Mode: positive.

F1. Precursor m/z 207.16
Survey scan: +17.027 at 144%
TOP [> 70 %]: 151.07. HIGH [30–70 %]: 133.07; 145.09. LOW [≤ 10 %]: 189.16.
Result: Ion formula probably C10H23O4+. This scan alone may not settle the call. tR 25.6 min. Energy setting: 35.

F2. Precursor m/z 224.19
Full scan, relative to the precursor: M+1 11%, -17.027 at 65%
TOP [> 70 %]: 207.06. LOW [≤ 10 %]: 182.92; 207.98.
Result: Ion formula probably C10H26NO4+. This ion alone may not settle the call. tR 25.1 min. Energy setting: 35.

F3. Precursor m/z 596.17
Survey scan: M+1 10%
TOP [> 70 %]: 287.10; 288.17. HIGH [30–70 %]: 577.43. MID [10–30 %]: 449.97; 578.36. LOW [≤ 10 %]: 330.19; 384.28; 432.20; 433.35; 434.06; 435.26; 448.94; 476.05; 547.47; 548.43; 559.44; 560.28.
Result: Composition C27H31O15+; not identified further. What was isolated is the M+1 isotope of that ion. tR 21.2 min. Energy setting: 35.

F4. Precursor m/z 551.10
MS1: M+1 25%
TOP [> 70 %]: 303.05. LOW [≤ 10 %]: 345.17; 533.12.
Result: Tentatively Quercetin 3-O-malonylglucoside, O=C(O)CC(=O)OCC1OC(Oc2c(-c3ccc(O)c(O)c3)oc3cc(O)cc(O)c3c2=O)C(O)C(O)C1O or a related isomer (C24H22O15, [M+H]+). Estimated probability 0.52. tR 21.6 min. Energy setting: 35.

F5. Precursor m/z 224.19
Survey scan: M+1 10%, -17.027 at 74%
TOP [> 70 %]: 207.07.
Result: Ion formula probably C10H26NO4+. This ion alone may not settle the call. tR 25.1 min. Energy setting: 35.

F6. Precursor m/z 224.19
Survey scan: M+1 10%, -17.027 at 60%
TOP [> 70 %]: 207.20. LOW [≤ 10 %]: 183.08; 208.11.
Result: Ion formula probably C10H26NO4+. This ion alone may not settle the call. tR 25.0 min. Energy setting: 35.

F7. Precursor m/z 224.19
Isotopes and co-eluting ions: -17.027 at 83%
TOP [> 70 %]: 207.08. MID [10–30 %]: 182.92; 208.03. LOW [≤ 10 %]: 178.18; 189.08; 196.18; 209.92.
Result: Ion formula probably C10H26NO4+. This ion alone may not settle the call. tR 25.3 min. Energy setting: 35.

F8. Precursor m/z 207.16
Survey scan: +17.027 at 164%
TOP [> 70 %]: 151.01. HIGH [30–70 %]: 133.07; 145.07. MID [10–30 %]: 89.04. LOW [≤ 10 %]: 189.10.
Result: Ion formula probably C10H23O4+. This scan alone may not settle the call. tR 25.3 min. Energy setting: 35.

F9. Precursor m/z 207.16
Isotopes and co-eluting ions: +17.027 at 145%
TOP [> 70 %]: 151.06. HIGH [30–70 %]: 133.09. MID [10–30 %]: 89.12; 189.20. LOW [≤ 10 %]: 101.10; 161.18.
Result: Ion formula probably C10H23O4+. This scan alone may not settle the call. tR 25.8 min. Energy setting: 35.

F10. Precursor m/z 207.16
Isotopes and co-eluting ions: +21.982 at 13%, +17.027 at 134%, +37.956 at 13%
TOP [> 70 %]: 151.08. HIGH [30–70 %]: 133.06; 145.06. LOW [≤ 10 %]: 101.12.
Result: Ion formula probably C10H23O4+. This scan alone may not settle the call. tR 25.1 min. Energy setting: 35.

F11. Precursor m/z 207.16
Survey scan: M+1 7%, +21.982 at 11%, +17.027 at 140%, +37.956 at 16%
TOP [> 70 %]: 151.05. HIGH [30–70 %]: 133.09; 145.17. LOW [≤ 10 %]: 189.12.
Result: Ion formula probably C10H23O4+. This scan alone may not settle the call. tR 25.2 min. Energy setting: 35.

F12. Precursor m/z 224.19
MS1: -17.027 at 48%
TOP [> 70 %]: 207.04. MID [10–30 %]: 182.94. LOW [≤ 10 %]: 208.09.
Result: Likely siloxane background ion. This scan alone may not settle the call. Estimated probability 0.93. tR 25.2 min. Energy setting: 35.

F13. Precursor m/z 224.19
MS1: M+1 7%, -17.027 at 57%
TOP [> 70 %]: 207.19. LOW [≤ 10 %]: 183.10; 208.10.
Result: Ion formula probably C10H26NO4+. This ion alone may not settle the call. tR 25.1 min. Energy setting: 35.

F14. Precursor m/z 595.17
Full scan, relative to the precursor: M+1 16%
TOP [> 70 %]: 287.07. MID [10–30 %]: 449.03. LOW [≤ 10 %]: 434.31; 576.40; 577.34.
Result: Tentatively Cyanidin-3-O-rutinoside, CC1OC(OCC2OC(Oc3cc4c(O)cc(O)cc4[o+]c3-c3ccc(O)c(O)c3)C(O)C(O)C2O)C(O)C(O)C1O or a related isomer (C27H31O15, [M]+). Likely class: Flavonoids. This scan alone may not settle the call. Estimated probability 0.52. tR 21.3 min. Energy setting: 35.
Possible structures for C27H31O15 [M]+ (probability): Cyanidin-3-O-rutinoside, CC1OC(OCC2OC(Oc3cc4c(O)cc(O)cc4[o+]c3-c3ccc(O)c(O)c3)C(O)C(O)C2O)C(O)C(O)C1O: 0.52; not listed: 0.48

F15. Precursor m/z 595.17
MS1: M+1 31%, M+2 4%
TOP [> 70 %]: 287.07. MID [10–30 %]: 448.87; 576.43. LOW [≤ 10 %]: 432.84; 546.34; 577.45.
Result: Tentatively Cyanidin-3-O-rutinoside, CC1OC(OCC2OC(Oc3cc4c(O)cc(O)cc4[o+]c3-c3ccc(O)c(O)c3)C(O)C(O)C2O)C(O)C(O)C1O or a related isomer (C27H31O15, [M]+). Likely class: Flavonoids. This scan alone may not settle the call. Estimated probability 0.52. tR 21.2 min. Energy setting: 35.
Possible structures for C27H31O15 [M]+ (probability): Cyanidin-3-O-rutinoside, CC1OC(OCC2OC(Oc3cc4c(O)cc(O)cc4[o+]c3-c3ccc(O)c(O)c3)C(O)C(O)C2O)C(O)C(O)C1O: 0.52; not listed: 0.48

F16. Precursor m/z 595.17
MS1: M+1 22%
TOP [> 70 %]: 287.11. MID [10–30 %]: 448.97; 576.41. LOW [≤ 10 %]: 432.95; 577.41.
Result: Tentatively Cyanidin-3-O-rutinoside, CC1OC(OCC2OC(Oc3cc4c(O)cc(O)cc4[o+]c3-c3ccc(O)c(O)c3)C(O)C(O)C2O)C(O)C(O)C1O or a related isomer (C27H31O15, [M]+). Likely class: Flavonoids. This scan alone may not settle the call. Estimated probability 0.52. tR 21.3 min. Energy setting: 35.
Possible structures for C27H31O15 [M]+ (probability): Cyanidin-3-O-rutinoside, CC1OC(OCC2OC(Oc3cc4c(O)cc(O)cc4[o+]c3-c3ccc(O)c(O)c3)C(O)C(O)C2O)C(O)C(O)C1O: 0.52; not listed: 0.48

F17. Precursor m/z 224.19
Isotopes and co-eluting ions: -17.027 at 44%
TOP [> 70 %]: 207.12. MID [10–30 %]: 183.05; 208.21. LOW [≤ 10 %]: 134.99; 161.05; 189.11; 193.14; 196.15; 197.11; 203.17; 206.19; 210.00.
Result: Likely siloxane background ion. This scan alone may not settle the call. Estimated probability 0.93. tR 25.4 min. Energy setting: 35.

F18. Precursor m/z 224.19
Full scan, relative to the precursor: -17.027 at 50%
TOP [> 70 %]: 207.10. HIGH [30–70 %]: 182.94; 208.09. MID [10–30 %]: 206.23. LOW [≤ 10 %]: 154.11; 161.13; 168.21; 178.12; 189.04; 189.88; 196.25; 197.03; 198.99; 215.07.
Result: Ion formula probably C10H26NO4+. This ion alone may not settle the call. tR 25.6 min. Energy setting: 35.

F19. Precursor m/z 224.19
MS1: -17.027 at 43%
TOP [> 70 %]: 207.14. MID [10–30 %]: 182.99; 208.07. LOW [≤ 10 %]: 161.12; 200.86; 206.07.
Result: Likely siloxane background ion. This scan alone may not settle the call. Estimated probability 0.93. tR 25.3 min. Energy setting: 35.

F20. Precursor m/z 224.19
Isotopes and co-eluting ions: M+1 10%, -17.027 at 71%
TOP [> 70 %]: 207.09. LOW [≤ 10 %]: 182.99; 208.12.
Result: Ion formula probably C10H26NO4+. This ion alone may not settle the call. tR 25.2 min. Energy setting: 35.

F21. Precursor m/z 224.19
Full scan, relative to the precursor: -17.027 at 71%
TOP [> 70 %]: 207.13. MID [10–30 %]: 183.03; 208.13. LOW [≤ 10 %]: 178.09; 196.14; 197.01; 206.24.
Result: Likely siloxane background ion. This scan alone may not settle the call. Estimated probability 0.93. tR 25.4 min. Energy setting: 35.

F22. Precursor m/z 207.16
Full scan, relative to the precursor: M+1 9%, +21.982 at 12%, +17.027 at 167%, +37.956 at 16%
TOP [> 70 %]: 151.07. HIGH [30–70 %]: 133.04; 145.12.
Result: Ion formula probably C10H23O4+. This scan alone may not settle the call. tR 25.0 min. Energy setting: 35.

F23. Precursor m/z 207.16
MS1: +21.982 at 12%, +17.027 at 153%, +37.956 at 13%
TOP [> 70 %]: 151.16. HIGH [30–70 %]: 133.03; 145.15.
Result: Ion formula probably C10H23O4+. This scan alone may not settle the call. tR 25.1 min. Energy setting: 35.

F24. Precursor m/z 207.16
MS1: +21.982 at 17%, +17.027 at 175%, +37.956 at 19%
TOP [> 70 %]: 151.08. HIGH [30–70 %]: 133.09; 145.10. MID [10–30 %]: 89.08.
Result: Ion formula probably C10H23O4+. This scan alone may not settle the call. tR 25.1 min. Energy setting: 35.

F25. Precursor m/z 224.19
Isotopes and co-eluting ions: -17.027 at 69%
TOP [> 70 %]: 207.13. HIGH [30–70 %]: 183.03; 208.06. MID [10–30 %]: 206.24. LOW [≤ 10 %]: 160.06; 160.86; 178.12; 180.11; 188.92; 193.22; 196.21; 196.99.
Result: Ion formula probably C10H26NO4+. This ion alone may not settle the call. tR 25.7 min. Energy setting: 35.

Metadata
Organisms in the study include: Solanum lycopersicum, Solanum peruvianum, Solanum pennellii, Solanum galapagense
Mass spectrometer: LTQ-FT (Thermo Fisher Scientific)
This injection: organism: Solanum lycopersicum; tissue: fruit; cultivar: Micro-Tom
Project: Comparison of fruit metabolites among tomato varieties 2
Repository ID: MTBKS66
